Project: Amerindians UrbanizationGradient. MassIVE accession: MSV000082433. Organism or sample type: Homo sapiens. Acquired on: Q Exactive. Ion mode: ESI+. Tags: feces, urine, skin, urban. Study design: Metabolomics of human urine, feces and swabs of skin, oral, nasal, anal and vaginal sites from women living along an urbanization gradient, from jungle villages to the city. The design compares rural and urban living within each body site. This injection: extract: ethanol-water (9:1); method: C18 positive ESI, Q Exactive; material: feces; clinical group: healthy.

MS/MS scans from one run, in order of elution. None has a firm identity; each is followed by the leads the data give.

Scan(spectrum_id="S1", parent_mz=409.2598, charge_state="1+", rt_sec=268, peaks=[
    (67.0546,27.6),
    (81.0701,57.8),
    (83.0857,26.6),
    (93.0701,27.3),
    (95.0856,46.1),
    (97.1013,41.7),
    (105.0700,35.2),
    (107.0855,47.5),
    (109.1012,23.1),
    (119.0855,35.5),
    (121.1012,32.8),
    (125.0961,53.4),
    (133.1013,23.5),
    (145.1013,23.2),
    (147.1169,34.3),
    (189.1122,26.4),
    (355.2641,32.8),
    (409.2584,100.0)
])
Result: Low-mass fragments fit 147.1169 C11H15+, 145.1013 C11H13+, 133.1013 C10H13+, 119.0855 C9H11+, 109.1012 C8H13+, 107.0855 C8H11+, 105.0700 C8H9+, 97.1013 C7H13+, 95.0856 C7H11+, 93.0701 C7H9+, 83.0857 C6H11+, 81.0701 C6H9+, 67.0546 C5H7+. Candidate ion formulas, none certain: C24H33N4O2+, score 0.18; C23H37O6+, score 0.11. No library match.

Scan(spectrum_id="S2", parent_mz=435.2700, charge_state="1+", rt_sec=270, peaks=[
    (69.0703,6.1,"C5H9+"),
    (81.0701,8.3,"C6H9+"),
    (83.0857,6.2,"C6H11+"),
    (93.0699,6.6,"C7H9+"),
    (95.0856,10.1,"C7H11+"),
    (97.0649,9.8,"C6H9O+"),
    (107.0855,7.7,"C8H11+"),
    (109.1013,7.8,"C8H13+"),
    (115.0754,6.9,"C6H11O2+"),
    (119.0855,5.6,"C9H11+"),
    (121.1012,6.9),
    (125.0962,6.8),
    (139.0502,15.4),
    (145.1011,6.2,"C11H13+"),
    (147.1169,6.9,"C11H15+"),
    (149.0962,6.8,"C10H13O+"),
    (189.1640,5.9,"C14H21+"),
    (435.2736,100.0,"precursor")
])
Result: Best ion formula, uncertain: C25H39O6+. A better scan would help confirm this. (p = 0.81)

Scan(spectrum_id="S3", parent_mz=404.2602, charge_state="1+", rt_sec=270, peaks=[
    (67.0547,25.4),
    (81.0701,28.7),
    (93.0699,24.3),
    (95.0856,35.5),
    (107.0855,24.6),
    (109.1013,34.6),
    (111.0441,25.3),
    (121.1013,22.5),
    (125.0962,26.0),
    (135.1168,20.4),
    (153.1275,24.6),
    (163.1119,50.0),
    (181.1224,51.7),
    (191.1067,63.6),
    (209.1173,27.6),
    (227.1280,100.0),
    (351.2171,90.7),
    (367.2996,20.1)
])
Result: Low-mass fragments fit 135.1168 C10H15+, 109.1013 C8H13+, 107.0855 C8H11+, 95.0856 C7H11+, 93.0699 C7H9+, 81.0701 C6H9+, 67.0547 C5H7+. Formula: undetermined. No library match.

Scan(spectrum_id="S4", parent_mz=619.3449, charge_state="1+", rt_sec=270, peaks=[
    (148.0733,21.8,"C7H11NNaO+"),
    (180.1020,2.2),
    (184.0733,2.5),
    (202.0839,85.1,"C10H13NNaO2+"),
    (203.0874,2.8),
    (315.1674,100.0),
    (316.1711,5.1),
    (327.1677,20.8),
    (619.3456,5.5,"precursor")
])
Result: Likely Stercobilinogen, CCC1C(=O)NC(Cc2[nH]c(Cc3[nH]c(CC4NC(=O)C(C)C4CC)c(C)c3CCC(=O)O)c(CCC(=O)O)c2C)C1C (C33H48N4O6, [M+Na]+). (p = 0.77).
Possible structures for C33H48N4O6 [M+Na]+ (probability): Stercobilinogen, CCC1C(=O)NC(Cc2[nH]c(Cc3[nH]c(CC4NC(=O)C(C)C4CC)c(C)c3CCC(=O)O)c(CCC(=O)O)c2C)C1C (0.77); something else (0.23)

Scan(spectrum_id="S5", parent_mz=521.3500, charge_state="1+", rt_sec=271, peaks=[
    (67.0546,35.6,"C5H7+"),
    (81.0701,64.7,"C6H9+"),
    (83.0857,40.6,"C6H11+"),
    (93.0700,43.3,"C7H9+"),
    (95.0856,54.1,"C7H11+"),
    (97.1013,57.6,"C7H13+"),
    (99.0442,48.3,"C5H7O2+"),
    (99.0806,34.4,"C6H11O+"),
    (107.0856,73.2,"C8H11+"),
    (109.1012,50.3,"C8H13+"),
    (119.0857,33.9,"C9H11+"),
    (121.1012,40.7),
    (125.0962,100.0),
    (133.1010,36.6,"C10H13+"),
    (149.0962,35.6,"C10H13O+"),
    (180.1017,53.9),
    (227.1276,69.0,"C12H19O4+"),
    (521.3450,42.0,"precursor")
])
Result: Best ion formula, uncertain: C30H49O7+. This ion alone may not settle the call. (p = 0.78)

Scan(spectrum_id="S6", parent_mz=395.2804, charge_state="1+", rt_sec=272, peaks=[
    (71.0495,27.2,"C4H7O+"),
    (81.0701,37.7,"C6H9+"),
    (85.0650,27.2,"C5H9O+"),
    (93.0699,28.9,"C7H9+"),
    (95.0855,35.5,"C7H11+"),
    (99.0441,35.0,"C5H7O2+"),
    (105.0700,41.0,"C8H9+"),
    (107.0855,42.9,"C8H11+"),
    (109.1013,32.3,"C8H13+"),
    (119.0856,29.0,"C9H11+"),
    (121.1012,31.4),
    (123.0804,28.5,"C8H11O+"),
    (125.0962,100.0),
    (127.1118,34.1,"C8H15O+"),
    (133.1014,34.8,"C10H13+"),
    (149.0964,36.6,"C10H13O+"),
    (155.1067,31.1,"C9H15O2+"),
    (189.1275,34.0,"C13H17O+")
])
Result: Best ion formula, uncertain: C23H39O5+. This ion alone may not settle the call. (p = 0.86)

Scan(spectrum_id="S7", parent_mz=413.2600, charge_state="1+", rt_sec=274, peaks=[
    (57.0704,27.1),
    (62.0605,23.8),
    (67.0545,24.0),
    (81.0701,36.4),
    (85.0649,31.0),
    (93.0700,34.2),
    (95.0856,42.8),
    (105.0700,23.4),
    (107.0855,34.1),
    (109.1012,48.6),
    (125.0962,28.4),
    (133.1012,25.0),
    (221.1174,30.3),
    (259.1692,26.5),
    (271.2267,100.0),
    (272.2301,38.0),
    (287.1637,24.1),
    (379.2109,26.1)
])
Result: Low-mass fragments fit 133.1012 C10H13+, 109.1012 C8H13+, 107.0855 C8H11+, 105.0700 C8H9+, 95.0856 C7H11+, 93.0700 C7H9+, 81.0701 C6H9+, 67.0545 C5H7+, 62.0605 C2H8NO+, 57.0704 C4H9+. Formula: undetermined. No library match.

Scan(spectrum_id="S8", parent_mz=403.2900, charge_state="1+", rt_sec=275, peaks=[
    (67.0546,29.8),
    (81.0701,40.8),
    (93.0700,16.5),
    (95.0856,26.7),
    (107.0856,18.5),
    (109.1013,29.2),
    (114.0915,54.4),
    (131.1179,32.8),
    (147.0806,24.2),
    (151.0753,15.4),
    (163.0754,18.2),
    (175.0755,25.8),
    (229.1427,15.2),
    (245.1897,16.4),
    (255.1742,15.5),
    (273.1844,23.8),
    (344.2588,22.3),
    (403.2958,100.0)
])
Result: Low-mass fragments fit 109.1013 C8H13+, 107.0856 C8H11+, 95.0856 C7H11+, 93.0700 C7H9+, 81.0701 C6H9+, 67.0546 C5H7+. Candidate ion formulas, none certain: C19H39N4O5+, score 0.17. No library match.

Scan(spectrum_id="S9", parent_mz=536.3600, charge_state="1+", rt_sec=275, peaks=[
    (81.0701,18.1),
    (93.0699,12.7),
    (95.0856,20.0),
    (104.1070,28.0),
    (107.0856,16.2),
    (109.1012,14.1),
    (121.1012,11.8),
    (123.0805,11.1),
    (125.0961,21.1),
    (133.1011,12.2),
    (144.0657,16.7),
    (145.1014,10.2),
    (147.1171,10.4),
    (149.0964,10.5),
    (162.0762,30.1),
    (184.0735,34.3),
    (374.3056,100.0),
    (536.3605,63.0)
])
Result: Losses from the precursor: C6H10O5 to 374.3056. Candidate ion formulas, none certain: C27H54NO7S+, score 0.52; C30H50NO7+, score 0.19. Assuming C27H54NO7S+: fragments: 374.3056 C24H40NO2+, 162.0762 C6H12NO4+, 149.0964 C10H13O+, 147.1171 C11H15+, 145.1014 C11H13+, 144.0657 C6H10NO3+, 133.1011 C10H13+, 123.0805 C8H11O+, 109.1012 C8H13+, 107.0856 C8H11+, 104.1070 C5H14NO+, 95.0856 C7H11+, 93.0699 C7H9+, 81.0701 C6H9+. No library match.

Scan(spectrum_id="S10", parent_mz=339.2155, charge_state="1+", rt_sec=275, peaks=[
    (67.0546,4.9,"C5H7+"),
    (71.0859,8.3,"C5H11+"),
    (81.0700,6.5,"C6H9+"),
    (93.0700,7.3,"C7H9+"),
    (95.0856,9.2,"C7H11+"),
    (99.0805,8.0,"C6H11O+"),
    (107.0856,6.7,"C8H11+"),
    (109.1012,5.7,"C8H13+"),
    (121.1013,5.2),
    (149.0963,7.8,"C10H13O+"),
    (151.1118,10.6,"C10H15O+"),
    (180.1019,6.2),
    (275.1999,5.1,"C18H27O2+ (CH2O2 + H2O lost)"),
    (293.2106,22.7,"C18H29O3+ (CH2O2 lost)"),
    (303.1945,5.8,"C19H27O3+ (2 H2O lost)"),
    (321.1691,5.1),
    (321.2061,5.5,"C19H29O4+ (H2O lost)"),
    (339.2144,100.0,"precursor")
])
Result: Best ion formula, uncertain: C19H31O5+. A better scan would help confirm this. (p = 0.87)

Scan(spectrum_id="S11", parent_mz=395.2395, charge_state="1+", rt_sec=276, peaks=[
    (81.0701,9.3,"C6H9+"),
    (93.0700,9.6,"C7H9+"),
    (95.0855,9.5,"C7H11+"),
    (99.0441,6.8,"C5H7O2+"),
    (99.0805,7.0,"C6H11O+"),
    (105.0698,6.4,"C8H9+"),
    (107.0856,11.2,"C8H11+"),
    (109.0649,6.9,"C7H9O+"),
    (109.1012,8.2,"C8H13+"),
    (119.0857,6.9,"C9H11+"),
    (121.1011,8.7),
    (125.0961,13.0),
    (133.1012,8.4,"C10H13+"),
    (147.1169,7.0,"C11H15+"),
    (149.0962,6.6,"C10H13O+"),
    (163.1118,6.6,"C11H15O+"),
    (270.1483,7.3),
    (395.2410,100.0,"precursor")
])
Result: Best ion formula, uncertain: C22H35O6+. (p = 0.67).
Possible structures for C22H34O6 [M+H]+ (probability): CC1(C)OC2(CCC(C)(C3CCC(C4(C)CCC(=O)O4)O3)O2)C2(C)CCC1O2 (0.22); something else (0.78)

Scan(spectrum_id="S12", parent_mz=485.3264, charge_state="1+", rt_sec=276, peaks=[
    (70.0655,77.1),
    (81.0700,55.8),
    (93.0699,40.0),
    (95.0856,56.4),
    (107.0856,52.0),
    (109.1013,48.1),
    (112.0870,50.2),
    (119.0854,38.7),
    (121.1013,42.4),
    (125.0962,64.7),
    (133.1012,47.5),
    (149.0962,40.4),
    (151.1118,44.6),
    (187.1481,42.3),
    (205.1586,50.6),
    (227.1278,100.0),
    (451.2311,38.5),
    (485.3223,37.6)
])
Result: Low-mass fragments fit 133.1012 C10H13+, 119.0854 C9H11+, 109.1013 C8H13+, 107.0856 C8H11+, 95.0856 C7H11+, 93.0699 C7H9+, 81.0700 C6H9+, 70.0655 C4H8N+. Commonly read as 70.0655 (proline immonium), though other structures fit. Formula: undetermined. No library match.

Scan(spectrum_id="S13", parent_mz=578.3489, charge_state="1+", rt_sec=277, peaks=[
    (55.0548,28.6,"C4H7+"),
    (59.0496,45.7,"C3H7O+"),
    (83.0857,67.7,"C6H11+"),
    (97.1012,57.6,"C7H13+"),
    (107.0856,29.1,"C8H11+"),
    (111.0805,42.1,"C7H11O+"),
    (125.0961,100.0),
    (157.0861,24.7,"C8H13O3+"),
    (175.0966,54.2,"C8H15O4+"),
    (189.1122,83.4,"C9H17O4+"),
    (213.1122,64.7,"C11H17O4+"),
    (227.1278,88.9,"C12H19O4+"),
    (245.1382,40.5,"C12H21O5+"),
    (355.2122,35.8,"C19H31O6+"),
    (369.2281,22.3,"C20H33O6+"),
    (373.2226,43.3,"C19H33O7+"),
    (387.2380,24.2,"C20H35O7+"),
    (401.2175,28.0,"C20H33O8+")
])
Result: Best ion formula, uncertain: C28H52NO11+.

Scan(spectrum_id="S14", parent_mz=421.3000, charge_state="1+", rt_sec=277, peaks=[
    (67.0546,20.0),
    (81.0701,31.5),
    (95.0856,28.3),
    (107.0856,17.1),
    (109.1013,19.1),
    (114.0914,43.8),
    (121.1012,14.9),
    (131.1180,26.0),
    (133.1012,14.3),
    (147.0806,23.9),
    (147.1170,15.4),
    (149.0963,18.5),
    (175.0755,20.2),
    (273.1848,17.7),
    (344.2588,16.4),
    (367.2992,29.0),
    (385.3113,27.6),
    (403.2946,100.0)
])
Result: Low-mass fragments fit 147.1170 C11H15+, 133.1012 C10H13+, 109.1013 C8H13+, 107.0856 C8H11+, 95.0856 C7H11+, 81.0701 C6H9+, 67.0546 C5H7+. Formula: undetermined. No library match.

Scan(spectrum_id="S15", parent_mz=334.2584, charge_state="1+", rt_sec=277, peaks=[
    (67.0546,15.8,"C5H7+"),
    (71.0859,38.3,"C5H11+"),
    (81.0701,20.4,"C6H9+"),
    (83.0856,14.0,"C6H11+"),
    (93.0700,10.7,"C7H9+"),
    (95.0856,23.9,"C7H11+"),
    (97.1013,15.8,"C7H13+"),
    (99.0805,52.1,"C6H11O+"),
    (109.1013,45.8,"C8H13+"),
    (119.0857,11.1,"C9H11+"),
    (123.1168,16.5,"C9H15+"),
    (133.1013,9.8,"C10H13+"),
    (155.1067,24.5,"C9H15O2+"),
    (173.1174,64.0,"C9H17O3+"),
    (189.1638,22.4,"C14H21+"),
    (207.1744,12.5,"C14H23O+"),
    (243.1954,40.1,"C14H27O3+ (C3H9NO2 lost)"),
    (299.2213,100.0,"C17H31O4+ (H2O + NH3 lost)")
])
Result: C17H36NO5+; most likely C17H32O5 as [M+NH4]+. No structure assigned. (p = 0.99)
